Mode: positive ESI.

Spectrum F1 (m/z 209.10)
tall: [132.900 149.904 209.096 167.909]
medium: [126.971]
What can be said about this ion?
Likely inorganic or metal-containing ion. This scan alone may not settle the call. (p = 0.78). Eluted at 16.9 min.

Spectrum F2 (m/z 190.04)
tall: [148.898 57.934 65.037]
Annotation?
Likely inorganic or metal-containing ion. This scan alone may not settle the call. (p = 0.78). Eluted at 16.9 min.

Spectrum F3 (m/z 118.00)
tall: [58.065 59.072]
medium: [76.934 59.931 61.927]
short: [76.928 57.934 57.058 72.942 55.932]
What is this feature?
Likely inorganic or metal-containing ion. This scan alone may not settle the call. (p = 0.77). Eluted at 16.9 min.

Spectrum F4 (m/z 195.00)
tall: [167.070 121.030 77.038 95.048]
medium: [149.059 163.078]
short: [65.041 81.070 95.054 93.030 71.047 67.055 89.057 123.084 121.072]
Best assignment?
No confident formula. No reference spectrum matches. Eluted at 16.9 min.

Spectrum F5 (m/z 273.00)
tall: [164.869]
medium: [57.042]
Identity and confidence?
Likely inorganic or metal-containing ion. This scan alone may not settle the call. (p = 0.78). Eluted at 16.9 min.

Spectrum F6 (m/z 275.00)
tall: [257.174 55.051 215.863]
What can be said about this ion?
Likely inorganic or metal-containing ion. This scan alone may not settle the call. (p = 0.78). Eluted at 16.9 min.

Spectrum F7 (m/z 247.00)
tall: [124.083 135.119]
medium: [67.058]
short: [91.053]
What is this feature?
Likely inorganic or metal-containing ion. This scan alone may not settle the call. (p = 0.78). Eluted at 16.9 min.

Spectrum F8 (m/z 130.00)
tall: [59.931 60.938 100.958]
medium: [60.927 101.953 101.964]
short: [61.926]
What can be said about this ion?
Likely inorganic or metal-containing ion. (p = 0.80). Eluted at 16.9 min.

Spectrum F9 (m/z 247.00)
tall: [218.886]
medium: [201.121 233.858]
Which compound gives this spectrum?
Likely inorganic or metal-containing ion. This scan alone may not settle the call. (p = 0.78). Eluted at 16.9 min.

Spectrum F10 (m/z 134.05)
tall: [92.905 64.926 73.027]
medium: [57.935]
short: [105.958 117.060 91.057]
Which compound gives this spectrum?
Likely inorganic or metal-containing ion. (p = 0.80). Eluted at 16.9 min.

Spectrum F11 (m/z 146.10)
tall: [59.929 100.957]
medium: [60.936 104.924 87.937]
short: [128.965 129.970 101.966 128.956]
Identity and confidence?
Likely inorganic or metal-containing ion. (p = 0.80). Eluted at 16.9 min.

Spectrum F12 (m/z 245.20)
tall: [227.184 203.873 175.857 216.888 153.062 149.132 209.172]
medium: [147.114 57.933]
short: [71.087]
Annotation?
Likely inorganic or metal-containing ion. (p = 0.80). Eluted at 16.9 min.

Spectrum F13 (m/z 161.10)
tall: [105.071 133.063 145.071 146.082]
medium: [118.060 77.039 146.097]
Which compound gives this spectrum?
No confident formula. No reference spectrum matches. Eluted at 16.9 min.

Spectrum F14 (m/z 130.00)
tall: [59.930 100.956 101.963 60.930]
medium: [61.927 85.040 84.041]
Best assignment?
Likely inorganic or metal-containing ion. (p = 0.80). Eluted at 16.9 min.

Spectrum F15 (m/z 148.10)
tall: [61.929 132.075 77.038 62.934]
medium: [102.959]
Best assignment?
Likely inorganic or metal-containing ion. This scan alone may not settle the call. (p = 0.78). Eluted at 16.8 min.

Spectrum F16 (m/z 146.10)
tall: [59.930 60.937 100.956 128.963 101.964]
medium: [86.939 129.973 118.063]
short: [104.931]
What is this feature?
Likely inorganic or metal-containing ion. (p = 0.80). Eluted at 16.9 min.

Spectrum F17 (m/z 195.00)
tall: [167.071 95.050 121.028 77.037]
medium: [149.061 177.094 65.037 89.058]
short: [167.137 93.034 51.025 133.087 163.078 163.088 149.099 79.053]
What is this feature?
No confident formula. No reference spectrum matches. Eluted at 16.9 min.

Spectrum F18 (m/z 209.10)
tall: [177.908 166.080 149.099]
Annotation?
Likely inorganic or metal-containing ion. This scan alone may not settle the call. (p = 0.78). Eluted at 16.9 min.

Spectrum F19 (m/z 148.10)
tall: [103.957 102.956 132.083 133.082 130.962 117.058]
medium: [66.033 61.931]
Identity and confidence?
Likely inorganic or metal-containing ion. (p = 0.80). Eluted at 16.9 min.

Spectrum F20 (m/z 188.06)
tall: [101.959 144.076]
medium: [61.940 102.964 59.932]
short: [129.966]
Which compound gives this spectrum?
Likely inorganic or metal-containing ion. (p = 0.80). Eluted at 16.9 min.

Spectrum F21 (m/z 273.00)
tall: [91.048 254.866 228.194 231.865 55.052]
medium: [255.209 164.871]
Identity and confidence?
Likely inorganic or metal-containing ion. This scan alone may not settle the call. (p = 0.78). Eluted at 16.9 min.

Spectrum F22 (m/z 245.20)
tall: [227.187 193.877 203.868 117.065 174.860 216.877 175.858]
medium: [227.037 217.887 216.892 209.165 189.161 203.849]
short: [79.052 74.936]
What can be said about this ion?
Likely inorganic or metal-containing ion. This scan alone may not settle the call. (p = 0.78). Eluted at 16.9 min.

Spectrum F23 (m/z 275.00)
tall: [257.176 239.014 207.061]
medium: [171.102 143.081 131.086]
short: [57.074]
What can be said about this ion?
Likely inorganic or metal-containing ion. This scan alone may not settle the call. (p = 0.78). Eluted at 16.9 min.

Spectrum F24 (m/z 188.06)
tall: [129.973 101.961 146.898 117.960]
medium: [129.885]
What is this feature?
Likely inorganic or metal-containing ion. This scan alone may not settle the call. (p = 0.78). Eluted at 16.9 min.

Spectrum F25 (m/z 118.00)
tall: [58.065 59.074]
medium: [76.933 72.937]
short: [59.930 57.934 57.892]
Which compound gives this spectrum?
Likely inorganic or metal-containing ion. This scan alone may not settle the call. (p = 0.78). Eluted at 16.9 min.

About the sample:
Source: Mus musculus
Mass spectrometer: ABI Sciex 5600 TripleTOF
Preparation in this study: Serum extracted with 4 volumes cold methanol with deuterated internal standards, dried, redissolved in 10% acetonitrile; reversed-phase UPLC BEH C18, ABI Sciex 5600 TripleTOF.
Treatment: none (chow diet)
Genotype: Ahr knockout (Ahr-/-)
Material: serum
Run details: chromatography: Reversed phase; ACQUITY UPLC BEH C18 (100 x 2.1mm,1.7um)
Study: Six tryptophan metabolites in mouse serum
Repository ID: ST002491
